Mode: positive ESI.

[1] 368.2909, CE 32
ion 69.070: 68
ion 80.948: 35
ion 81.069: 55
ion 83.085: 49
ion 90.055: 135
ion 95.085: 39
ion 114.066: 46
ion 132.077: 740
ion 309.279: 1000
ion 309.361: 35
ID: Formula candidates: C20H38N3O3+ (score 0.68, explains 76%). If right, neutral C20H37N3O3, [M+H]+. Assuming C20H38N3O3+: peaks explained: 132.077 C4H10N3O2+, 114.066 C4H8N3O+, 90.055 C3H8NO2+, 83.085 C6H11+, 81.069 C6H9+, 69.070 C5H9+. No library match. The spectrum may be mixed. Retention 14.8 min.

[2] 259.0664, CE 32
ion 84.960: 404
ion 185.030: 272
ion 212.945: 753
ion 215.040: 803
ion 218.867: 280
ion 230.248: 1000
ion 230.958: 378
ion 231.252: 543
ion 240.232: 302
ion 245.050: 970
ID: Formula: undetermined. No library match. The spectrum may be mixed. Retention 14.8 min.

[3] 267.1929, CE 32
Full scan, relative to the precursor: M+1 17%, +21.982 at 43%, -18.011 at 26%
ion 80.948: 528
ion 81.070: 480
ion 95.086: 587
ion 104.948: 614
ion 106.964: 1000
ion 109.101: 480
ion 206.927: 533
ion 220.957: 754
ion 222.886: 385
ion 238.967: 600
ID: Formula: undetermined. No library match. Retention 14.9 min.

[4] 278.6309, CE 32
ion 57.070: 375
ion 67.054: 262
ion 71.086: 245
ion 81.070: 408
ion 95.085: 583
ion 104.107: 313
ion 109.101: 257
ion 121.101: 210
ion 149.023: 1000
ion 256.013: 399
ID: Low-mass fragments fit 71.086 C5H11+, 67.054 C5H7+, 57.070 C4H9+. Formula: undetermined. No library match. The spectrum may be mixed. Retention 14.9 min.

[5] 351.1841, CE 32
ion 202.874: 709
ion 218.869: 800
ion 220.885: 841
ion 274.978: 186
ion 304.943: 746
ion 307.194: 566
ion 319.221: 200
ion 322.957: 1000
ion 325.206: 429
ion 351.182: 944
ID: Precursor loses CO2 to 307.194. Formula: undetermined. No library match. The spectrum may be mixed. Retention 15.0 min.

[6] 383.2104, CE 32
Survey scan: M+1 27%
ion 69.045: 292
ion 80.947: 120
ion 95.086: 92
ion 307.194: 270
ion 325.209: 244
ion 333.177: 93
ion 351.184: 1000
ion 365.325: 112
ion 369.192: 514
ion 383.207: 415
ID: Precursor loses CH4O to 351.184. Low-mass fragments fit 95.086 C7H11+, 69.045 C3H5N2+. Formula: undetermined. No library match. Retention 15.0 min.

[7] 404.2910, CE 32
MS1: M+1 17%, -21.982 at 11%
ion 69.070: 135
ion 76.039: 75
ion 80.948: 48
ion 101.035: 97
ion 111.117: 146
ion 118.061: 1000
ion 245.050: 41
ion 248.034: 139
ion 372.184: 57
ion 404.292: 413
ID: Formula candidates: C23H38N3O3+ (score 0.72, explains 53%). If right, neutral C23H37N3O3, [M+H]+. Assuming C23H38N3O3+: fragment formulas: 118.061 C3H8N3O2+, 111.117 C8H15+, 101.035 C3H5N2O2+, 76.039 C2H6NO2+, 69.070 C5H9+. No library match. Retention 15.0 min.

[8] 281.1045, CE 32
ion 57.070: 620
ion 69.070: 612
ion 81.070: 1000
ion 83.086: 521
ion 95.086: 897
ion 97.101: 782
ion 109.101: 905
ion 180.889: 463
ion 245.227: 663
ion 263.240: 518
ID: Low-mass fragments fit 109.101 C8H13+, 97.101 C7H13+, 95.086 C7H11+, 83.086 C6H11+, 81.070 C6H9+, 69.070 C5H9+, 57.070 C4H9+. Formula candidates: C14H18ClN2O2+ (score 0.14, explains 68%). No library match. The spectrum may be mixed. Retention 15.1 min.

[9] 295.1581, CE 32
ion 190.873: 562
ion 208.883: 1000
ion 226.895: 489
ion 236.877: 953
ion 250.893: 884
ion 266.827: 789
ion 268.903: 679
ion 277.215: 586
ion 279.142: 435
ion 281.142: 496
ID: Formula: undetermined. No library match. The spectrum may be mixed. Retention 15.1 min.

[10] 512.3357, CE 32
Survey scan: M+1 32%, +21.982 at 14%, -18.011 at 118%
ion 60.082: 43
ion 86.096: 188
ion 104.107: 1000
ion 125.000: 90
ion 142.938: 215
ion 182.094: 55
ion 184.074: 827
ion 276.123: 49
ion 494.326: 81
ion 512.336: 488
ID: A weak lead: LPC 16:0;O, C24H50NO8P, [M+H]+. Confidence 0.97. Retention 15.1 min.
Peak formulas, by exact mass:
  60.082 C3H10N+
  86.096 C5H12N+
  104.107 C5H14NO+
  125.000 C2H6O4P+
  182.094 C6H17NO3P+
  184.074 C5H15NO4P+
  494.326 C24H49NO7P+
  512.336 C24H51NO8P+ precursor

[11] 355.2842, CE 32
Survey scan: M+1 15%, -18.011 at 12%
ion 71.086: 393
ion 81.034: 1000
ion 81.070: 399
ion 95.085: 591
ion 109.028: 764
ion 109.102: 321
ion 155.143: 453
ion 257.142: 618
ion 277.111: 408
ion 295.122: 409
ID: Ion formula C21H39O4+; adduct and structure open. This scan alone may not settle the call. Confidence 0.90. Retention 15.1 min.
Peak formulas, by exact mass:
  71.086 C5H11+
  81.034 C5H5O+
  81.070 C6H9+
  95.085 C7H11+
  109.028 C6H5O2+
  109.102 C8H13+
  155.143 C10H19O+

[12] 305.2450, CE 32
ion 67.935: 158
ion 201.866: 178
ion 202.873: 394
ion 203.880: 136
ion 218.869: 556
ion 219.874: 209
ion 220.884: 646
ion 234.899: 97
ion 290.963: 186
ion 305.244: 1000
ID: Ion formula C18H34NaO2+; adduct and structure open. Another ion of the same compound would help confirm this. Much of the strong signal is not assigned to this ion. The spectrum may be mixed. Retention 15.2 min.

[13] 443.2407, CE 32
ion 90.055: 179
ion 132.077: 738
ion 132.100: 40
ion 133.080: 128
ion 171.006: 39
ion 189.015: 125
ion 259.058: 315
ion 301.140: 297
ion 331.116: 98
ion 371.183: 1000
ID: Ion C24H36NaO6+, likely [M+Na]+ of C24H36O6; structure open. Class: Benzene and substituted derivatives. Confidence 0.89. The spectrum may be mixed. Retention 15.2 min.
Peak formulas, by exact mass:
  189.015 C8H6NaO4+
  259.058 C12H12NaO5+
  301.140 C16H22NaO4+
  331.116 C16H20NaO6+
  371.183 C20H28NaO5+

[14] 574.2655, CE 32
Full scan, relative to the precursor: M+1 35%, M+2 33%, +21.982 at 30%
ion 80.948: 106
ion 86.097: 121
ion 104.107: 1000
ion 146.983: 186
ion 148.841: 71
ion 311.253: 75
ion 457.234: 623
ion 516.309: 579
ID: Low-mass fragments fit 104.107 C5H14NO+, 86.097 C5H12N+. Commonly read as 104.107 (choline), though other structures fit. Formula: undetermined. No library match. Retention 15.2 min.

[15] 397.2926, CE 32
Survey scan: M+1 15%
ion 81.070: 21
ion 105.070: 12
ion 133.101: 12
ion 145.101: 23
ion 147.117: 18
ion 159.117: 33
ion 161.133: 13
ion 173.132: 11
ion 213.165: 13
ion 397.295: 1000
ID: Ion formula probably C23H41O5+. Confidence 0.79. Retention 15.2 min.
Peak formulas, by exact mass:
  81.070 C6H9+
  105.070 C8H9+
  133.101 C10H13+
  145.101 C11H13+
  147.117 C11H15+
  159.117 C12H15+
  161.133 C12H17+
  173.132 C13H17+
  213.165 C16H21+
  397.295 C23H41O5+ precursor

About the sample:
Organism: Homo sapiens
Acquired on: Thermo Q Exactive HF-X Orbitrap
Study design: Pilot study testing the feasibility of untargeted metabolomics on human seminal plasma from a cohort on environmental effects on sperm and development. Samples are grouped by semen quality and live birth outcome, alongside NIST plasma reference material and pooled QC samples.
Run type: standard
Material: NIST SRM 1950 blood plasma
Sample: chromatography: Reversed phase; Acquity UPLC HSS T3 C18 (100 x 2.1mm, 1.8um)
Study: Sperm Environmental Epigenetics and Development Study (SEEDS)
